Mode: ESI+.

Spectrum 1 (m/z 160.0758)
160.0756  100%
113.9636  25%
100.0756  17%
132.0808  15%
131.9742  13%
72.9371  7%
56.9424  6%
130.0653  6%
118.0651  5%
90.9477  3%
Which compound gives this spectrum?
Composition C10H10NO+; not identified further. RT = 1.5 min

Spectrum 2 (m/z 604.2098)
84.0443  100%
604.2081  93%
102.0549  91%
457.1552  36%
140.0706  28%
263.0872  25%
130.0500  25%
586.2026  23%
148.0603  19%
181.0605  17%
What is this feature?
Likely formula C23H33N5O14 ([M+H]+, ion C23H34N5O14+). RT = 1.5 min.
Structure candidates for C23H33N5O14 [M+H]+, most likely first: CC(O)C(NC(=O)C1CCC(=O)N1)C(=O)NC(CCC(=O)O)C(=O)NC(CC(=O)O)C(=O)NC(CCC(=O)O)C(=O)O (in silico): 0.12 | other: 0.88
Peak assignments: 84.0443 = C4H6NO+ | 102.0549 = C4H8NO2+ | 130.0500 = C5H8NO3+ | 140.0706 = C7H10NO2+ | 148.0603 = C5H10NO4+ | 181.0605 = C8H9N2O3+ | 263.0872 = C9H15N2O7+ | 604.2081 = C23H34N5O14+ (precursor)

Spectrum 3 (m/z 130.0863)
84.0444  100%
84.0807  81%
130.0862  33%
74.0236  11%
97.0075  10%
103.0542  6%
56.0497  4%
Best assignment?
[M+H]+ of C6H11NO2; best candidate, uncertain: Pipecolic acid, O=C(O)C1CCCCN1. Likely class: Carboxylic acids and derivatives. RT = 1.5 min.
Structure candidates for C6H11NO2 [M+H]+, most likely first: Pipecolic acid, O=C(O)C1CCCCN1: 0.68 | other: 0.32
Peak assignments: 56.0497 = C3H6N+ (loss of C3H6O2) | 74.0236 = C2H4NO2+ (loss of C4H8) | 84.0444 = C4H6NO+ (loss of C2H6O) | 84.0807 = C5H10N+ (loss of CH2O2) | 130.0862 = C6H12NO2+ (precursor)

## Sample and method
Organism or sample type: Pseudomonas aeruginosa
Acquired on: Q Exactive
Strain: isolate VVP8
Extract: methanol
Material: culture
Medium: Lysogeny Broth (LB)
Health: cystic fibrosis clinical isolate
Title: P aeruginosa specialized metabolome
Accession: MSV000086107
